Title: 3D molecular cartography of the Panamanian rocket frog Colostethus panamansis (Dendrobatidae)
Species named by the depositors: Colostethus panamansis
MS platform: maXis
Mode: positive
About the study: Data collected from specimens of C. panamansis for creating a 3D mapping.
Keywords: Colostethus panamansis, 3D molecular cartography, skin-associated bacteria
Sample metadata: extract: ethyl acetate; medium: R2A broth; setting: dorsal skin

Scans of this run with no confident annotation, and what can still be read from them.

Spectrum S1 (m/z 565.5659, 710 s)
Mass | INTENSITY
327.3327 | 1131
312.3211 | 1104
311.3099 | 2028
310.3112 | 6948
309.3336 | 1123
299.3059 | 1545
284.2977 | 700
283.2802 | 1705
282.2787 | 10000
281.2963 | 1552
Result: [M+H]+ of C36H72N2O2; a weak lead is N-[2-(hexadecanoylamino)ethyl]octadecanamide, CCCCCCCCCCCCCCCCCC(=O)NCCNC(=O)CCCCCCCCCCCCCCC or something close to it. This scan alone may not settle the call.
Possible structures for C36H72N2O2 [M+H]+ (probability): N-[2-(hexadecanoylamino)ethyl]octadecanamide, CCCCCCCCCCCCCCCCCC(=O)NCCNC(=O)CCCCCCCCCCCCCCC: 69%; other: 31%

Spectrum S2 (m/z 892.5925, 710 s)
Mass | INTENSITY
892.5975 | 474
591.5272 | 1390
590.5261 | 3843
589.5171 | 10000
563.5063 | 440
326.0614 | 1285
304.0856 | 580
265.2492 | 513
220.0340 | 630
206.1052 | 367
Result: Tentative composition C46H87NO13P+. Likely class: Glycerophospholipids.

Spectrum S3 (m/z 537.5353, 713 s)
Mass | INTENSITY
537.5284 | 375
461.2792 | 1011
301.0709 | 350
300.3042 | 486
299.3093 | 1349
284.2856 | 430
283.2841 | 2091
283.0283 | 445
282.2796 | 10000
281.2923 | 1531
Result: [M+H]+ of C34H68N2O2; a weak lead is N-[2-(hexadecanoylamino)ethyl]hexadecanamide, CCCCCCCCCCCCCCCC(=O)NCCNC(=O)CCCCCCCCCCCCCCC or something close to it. Likely class: Fatty Acyls.
Possible structures for C34H68N2O2 [M+H]+ (probability): N-[2-(hexadecanoylamino)ethyl]hexadecanamide, CCCCCCCCCCCCCCCC(=O)NCCNC(=O)CCCCCCCCCCCCCCC: 63%; other: 37%

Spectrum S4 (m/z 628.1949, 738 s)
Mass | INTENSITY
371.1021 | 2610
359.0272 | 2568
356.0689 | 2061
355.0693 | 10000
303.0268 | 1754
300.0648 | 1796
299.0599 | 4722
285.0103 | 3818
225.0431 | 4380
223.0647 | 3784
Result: Reads as siloxane background ion.

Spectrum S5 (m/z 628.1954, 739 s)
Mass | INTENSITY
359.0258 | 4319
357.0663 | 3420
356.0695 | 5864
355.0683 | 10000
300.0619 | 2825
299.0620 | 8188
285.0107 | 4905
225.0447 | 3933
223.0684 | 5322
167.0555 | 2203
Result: Reads as siloxane background ion.

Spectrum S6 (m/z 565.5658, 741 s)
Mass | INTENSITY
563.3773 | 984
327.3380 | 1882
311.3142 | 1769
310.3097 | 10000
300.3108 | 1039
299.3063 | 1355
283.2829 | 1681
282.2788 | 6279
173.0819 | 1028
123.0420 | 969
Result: Tentative composition C36H73N2O2+.
Possible structures for C36H72N2O2 [M+H]+ (probability): N-[2-(hexadecanoylamino)ethyl]octadecanamide, CCCCCCCCCCCCCCCCCC(=O)NCCNC(=O)CCCCCCCCCCCCCCC: 18%; N-[4-(hexadecanoylamino)butyl]hexadecanamide, CCCCCCCCCCCCCCCC(=O)NCCCCNC(=O)CCCCCCCCCCCCCCC: 7%; other: 75%

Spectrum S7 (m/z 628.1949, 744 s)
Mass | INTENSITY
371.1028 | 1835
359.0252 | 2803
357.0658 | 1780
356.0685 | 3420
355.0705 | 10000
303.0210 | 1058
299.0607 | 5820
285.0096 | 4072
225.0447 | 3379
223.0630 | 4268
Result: Reads as siloxane background ion.

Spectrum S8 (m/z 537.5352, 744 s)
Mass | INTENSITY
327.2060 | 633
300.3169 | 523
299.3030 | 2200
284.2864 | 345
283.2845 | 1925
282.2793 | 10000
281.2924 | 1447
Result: Ion C34H69N2O2+, likely [M+H]+ of C34H68N2O2; structure open. Likely class: Fatty Acyls.
Possible structures for C34H68N2O2 [M+H]+ (probability): N-[2-(hexadecanoylamino)ethyl]hexadecanamide, CCCCCCCCCCCCCCCC(=O)NCCNC(=O)CCCCCCCCCCCCCCC: 52%; other: 48%

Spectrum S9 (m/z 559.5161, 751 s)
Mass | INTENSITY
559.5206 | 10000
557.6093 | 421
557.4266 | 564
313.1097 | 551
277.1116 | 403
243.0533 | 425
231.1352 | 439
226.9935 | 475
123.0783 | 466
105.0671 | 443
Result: The ion is C34H68N2NaO2+. This ion alone may not settle the call.

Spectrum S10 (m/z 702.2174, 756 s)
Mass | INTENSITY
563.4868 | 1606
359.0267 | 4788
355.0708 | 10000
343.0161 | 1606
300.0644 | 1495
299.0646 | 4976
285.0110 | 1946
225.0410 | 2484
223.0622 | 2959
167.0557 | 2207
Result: Reads as siloxane background ion. This scan alone may not settle the call.

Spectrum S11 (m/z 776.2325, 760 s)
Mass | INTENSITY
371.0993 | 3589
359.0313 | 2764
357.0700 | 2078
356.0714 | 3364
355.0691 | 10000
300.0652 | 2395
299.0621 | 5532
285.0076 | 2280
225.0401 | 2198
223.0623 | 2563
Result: Reads as siloxane background ion.

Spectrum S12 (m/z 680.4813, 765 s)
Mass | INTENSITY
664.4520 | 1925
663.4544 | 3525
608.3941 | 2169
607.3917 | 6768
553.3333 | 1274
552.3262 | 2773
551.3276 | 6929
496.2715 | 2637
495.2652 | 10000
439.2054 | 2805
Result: Losses from the precursor: NH3 to 663.4544. Tentative composition C42H67NO4P+. Likely class: Organic phosphoric acids and derivatives.

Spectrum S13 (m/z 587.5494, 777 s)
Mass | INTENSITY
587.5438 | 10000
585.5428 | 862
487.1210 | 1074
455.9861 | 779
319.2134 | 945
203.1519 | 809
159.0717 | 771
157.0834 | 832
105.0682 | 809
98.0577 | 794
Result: The ion is C36H72N2NaO2+. This ion alone may not settle the call.

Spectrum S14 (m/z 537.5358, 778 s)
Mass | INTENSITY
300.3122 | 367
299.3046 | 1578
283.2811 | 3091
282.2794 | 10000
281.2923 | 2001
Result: [M+H]+ of C34H68N2O2; a weak lead is N-[2-(hexadecanoylamino)ethyl]hexadecanamide, CCCCCCCCCCCCCCCC(=O)NCCNC(=O)CCCCCCCCCCCCCCC or something close to it.
Possible structures for C34H68N2O2 [M+H]+ (probability): N-[2-(hexadecanoylamino)ethyl]hexadecanamide, CCCCCCCCCCCCCCCC(=O)NCCNC(=O)CCCCCCCCCCCCCCC: 66%; other: 34%

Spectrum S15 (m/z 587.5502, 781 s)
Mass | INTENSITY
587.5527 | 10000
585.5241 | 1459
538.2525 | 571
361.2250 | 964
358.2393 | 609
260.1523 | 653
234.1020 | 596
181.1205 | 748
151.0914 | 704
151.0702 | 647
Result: The ion is C36H72N2NaO2+. This ion alone may not settle the call.

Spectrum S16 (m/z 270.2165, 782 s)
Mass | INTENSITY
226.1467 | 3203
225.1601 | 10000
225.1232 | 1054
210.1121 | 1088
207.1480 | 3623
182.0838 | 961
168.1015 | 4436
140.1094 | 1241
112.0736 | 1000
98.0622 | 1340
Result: Losses from the precursor: C2H7N to 225.1601. Tentative composition C14H28N3O2+.

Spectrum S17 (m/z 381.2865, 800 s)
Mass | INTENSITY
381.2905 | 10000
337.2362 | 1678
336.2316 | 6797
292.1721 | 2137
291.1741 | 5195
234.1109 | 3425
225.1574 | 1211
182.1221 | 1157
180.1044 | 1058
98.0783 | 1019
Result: Losses from the precursor: C2H7N to 336.2316. Tentative composition C20H37N4O3+. This scan alone may not settle the call.

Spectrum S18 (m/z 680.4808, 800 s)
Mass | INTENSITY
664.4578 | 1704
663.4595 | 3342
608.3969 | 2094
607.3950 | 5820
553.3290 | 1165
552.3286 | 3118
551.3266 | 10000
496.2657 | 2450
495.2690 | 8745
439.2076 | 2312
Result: Losses from the precursor: NH3 to 663.4595. Tentative composition C42H67NO4P+.

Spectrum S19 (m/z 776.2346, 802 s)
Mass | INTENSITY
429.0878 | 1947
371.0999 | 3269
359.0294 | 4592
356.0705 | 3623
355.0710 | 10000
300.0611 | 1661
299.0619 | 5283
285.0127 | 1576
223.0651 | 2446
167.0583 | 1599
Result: Reads as siloxane background ion.

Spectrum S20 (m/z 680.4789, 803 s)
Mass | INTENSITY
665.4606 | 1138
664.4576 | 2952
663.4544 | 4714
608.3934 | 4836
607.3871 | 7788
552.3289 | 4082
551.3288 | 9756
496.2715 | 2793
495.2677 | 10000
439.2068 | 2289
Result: Losses from the precursor: NH3 to 663.4544. Tentative composition C42H67NO4P+.

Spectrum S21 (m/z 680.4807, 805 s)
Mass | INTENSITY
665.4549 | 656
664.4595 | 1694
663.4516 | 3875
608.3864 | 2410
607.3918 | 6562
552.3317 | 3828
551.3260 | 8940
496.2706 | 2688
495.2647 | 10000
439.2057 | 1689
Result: Losses from the precursor: NH3 to 663.4516. Tentative composition C42H67NO4P+. Likely class: Organic phosphoric acids and derivatives.

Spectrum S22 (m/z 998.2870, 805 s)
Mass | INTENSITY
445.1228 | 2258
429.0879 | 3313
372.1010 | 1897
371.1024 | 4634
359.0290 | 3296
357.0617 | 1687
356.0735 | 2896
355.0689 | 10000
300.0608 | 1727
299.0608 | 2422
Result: Reads as siloxane background ion.

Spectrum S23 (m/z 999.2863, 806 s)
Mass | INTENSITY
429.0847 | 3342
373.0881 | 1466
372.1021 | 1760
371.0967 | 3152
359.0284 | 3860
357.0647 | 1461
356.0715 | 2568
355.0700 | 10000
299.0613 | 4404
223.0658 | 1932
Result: Reads as siloxane background ion.

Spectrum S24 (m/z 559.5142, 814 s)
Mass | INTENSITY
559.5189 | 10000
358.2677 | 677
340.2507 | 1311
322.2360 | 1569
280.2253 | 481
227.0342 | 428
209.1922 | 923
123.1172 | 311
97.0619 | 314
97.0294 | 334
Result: Tentative composition C34H68N2NaO2+. This ion alone may not settle the call.

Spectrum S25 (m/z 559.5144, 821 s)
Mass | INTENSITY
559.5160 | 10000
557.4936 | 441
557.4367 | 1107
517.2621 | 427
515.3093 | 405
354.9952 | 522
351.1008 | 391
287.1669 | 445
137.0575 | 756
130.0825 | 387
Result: The ion is C34H68N2NaO2+. This ion alone may not settle the call.

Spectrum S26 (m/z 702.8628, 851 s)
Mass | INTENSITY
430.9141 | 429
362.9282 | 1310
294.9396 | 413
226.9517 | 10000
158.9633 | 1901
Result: Probably not a sample metabolite as such: salt cluster ion, C7H14O21P2Na9+. This scan alone may not settle the call.

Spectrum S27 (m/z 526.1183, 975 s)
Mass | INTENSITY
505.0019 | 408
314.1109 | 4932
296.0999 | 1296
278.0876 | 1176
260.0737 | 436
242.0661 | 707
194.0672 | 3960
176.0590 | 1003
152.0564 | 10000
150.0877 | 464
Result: Ion C16H25N5O13P+, likely [M+H]+ of C16H24N5O13P; structure open.

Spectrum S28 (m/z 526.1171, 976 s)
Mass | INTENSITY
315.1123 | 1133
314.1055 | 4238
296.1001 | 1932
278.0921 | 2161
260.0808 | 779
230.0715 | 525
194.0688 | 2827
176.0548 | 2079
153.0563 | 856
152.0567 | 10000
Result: Ion C16H25N5O13P+, likely [M+H]+ of C16H24N5O13P; structure open. Likely class: Purine nucleotides.

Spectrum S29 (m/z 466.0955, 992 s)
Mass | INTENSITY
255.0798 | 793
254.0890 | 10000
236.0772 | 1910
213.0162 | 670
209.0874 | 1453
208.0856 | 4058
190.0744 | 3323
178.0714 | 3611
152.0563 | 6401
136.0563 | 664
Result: Ion C14H21N5O11P+, likely [M+H]+ of C14H20N5O11P; structure open. Likely class: Purine nucleotides.
Possible structures for C14H20N5O11P [M+H]+ (probability): O=C(O)C(CCO)Nc1nc2c(ncn2C2OC(COP(=O)(O)O)C(O)C2O)c(=O)[nH]1: 19%; CC(Nc1nc2c(ncn2C2OC(COP(=O)(O)O)C(O)C2O)c(=O)[nH]1)C(O)C(=O)O (in silico): 7%; other: 74%

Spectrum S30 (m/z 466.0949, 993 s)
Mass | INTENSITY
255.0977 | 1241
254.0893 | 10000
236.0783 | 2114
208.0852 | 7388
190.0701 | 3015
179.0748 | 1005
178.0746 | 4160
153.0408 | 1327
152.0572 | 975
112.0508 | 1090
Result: Ion C14H21N5O11P+, likely [M+H]+ of C14H20N5O11P; structure open. Likely class: Purine nucleotides. This scan alone may not settle the call.
Possible structures for C14H20N5O11P [M+H]+ (probability): O=C(O)C(CCO)Nc1nc2c(ncn2C2OC(COP(=O)(O)O)C(O)C2O)c(=O)[nH]1: 16%; CC(Nc1nc2c(ncn2C2OC(COP(=O)(O)O)C(O)C2O)c(=O)[nH]1)C(O)C(=O)O (in silico): 5%; other: 79%

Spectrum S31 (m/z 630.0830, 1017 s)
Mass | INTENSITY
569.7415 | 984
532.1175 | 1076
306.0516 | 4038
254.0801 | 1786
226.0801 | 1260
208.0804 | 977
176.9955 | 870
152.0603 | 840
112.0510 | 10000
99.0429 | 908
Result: Tentative composition C18H26N5O16P2+.
Possible structures for C18H25N5O16P2 [M+H]+ (probability): Nc1ccn(C2OC(COP(=O)(O)OP(=O)(O)OCC3OC(n4ccc(=O)[nH]c4=O)C(O)C3O)C(O)C2O)c(=O)n1: 20%; Nc1ccn(C2OC(COP(=O)(O)O)C(OP(=O)(O)OCC3OC(n4ccc(=O)[nH]c4=O)C(O)C3O)C2O)c(=O)n1: 14%; Nc1ccn(C2OC(COP(=O)(O)O)C(O)C2OP(=O)(O)OCC2OC(n3ccc(=O)[nH]c3=O)C(O)C2O)c(=O)n1: 4%; other: 62%

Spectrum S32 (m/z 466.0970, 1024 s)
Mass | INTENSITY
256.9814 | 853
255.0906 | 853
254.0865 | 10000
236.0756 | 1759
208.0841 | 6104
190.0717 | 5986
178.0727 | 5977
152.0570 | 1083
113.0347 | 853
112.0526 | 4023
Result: Ion C14H21N5O11P+, likely [M+H]+ of C14H20N5O11P; structure open. Likely class: Purine nucleotides.
Possible structures for C14H20N5O11P [M+H]+ (probability): O=C(O)C(CCO)Nc1nc2c(ncn2C2OC(COP(=O)(O)O)C(O)C2O)c(=O)[nH]1: 20%; CC(Nc1nc2c(ncn2C2OC(COP(=O)(O)O)C(O)C2O)c(=O)[nH]1)C(O)C(=O)O (in silico): 7%; other: 73%

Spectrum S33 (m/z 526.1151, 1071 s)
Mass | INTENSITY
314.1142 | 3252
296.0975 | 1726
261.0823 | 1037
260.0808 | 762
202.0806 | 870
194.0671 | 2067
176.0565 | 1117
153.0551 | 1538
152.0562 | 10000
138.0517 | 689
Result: Ion C16H25N5O13P+, likely [M+H]+ of C16H24N5O13P; structure open. Likely class: Purine nucleotides.

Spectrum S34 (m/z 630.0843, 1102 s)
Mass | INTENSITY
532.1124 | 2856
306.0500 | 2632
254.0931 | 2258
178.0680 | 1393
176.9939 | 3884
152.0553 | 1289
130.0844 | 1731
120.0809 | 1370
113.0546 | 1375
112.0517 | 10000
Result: Tentative composition C18H26N5O16P2+.
Possible structures for C18H25N5O16P2 [M+H]+ (probability): Nc1ccn(C2OC(COP(=O)(O)OP(=O)(O)OCC3OC(n4ccc(=O)[nH]c4=O)C(O)C3O)C(O)C2O)c(=O)n1: 20%; Nc1ccn(C2OC(COP(=O)(O)OC3C(COP(=O)(O)O)OC(n4ccc(=O)[nH]c4=O)C3O)C(O)C2O)c(=O)n1: 5%; Nc1ccn(C2OC(COP(=O)(O)O)C(OP(=O)(O)OCC3OC(n4ccc(=O)[nH]c4=O)C(O)C3O)C2O)c(=O)n1: 5%; Nc1ccn(C2OC(COP(=O)(O)OC3C(O)C(COP(=O)(O)O)OC3n3ccc(=O)[nH]c3=O)C(O)C2O)c(=O)n1: 3%; other: 67%
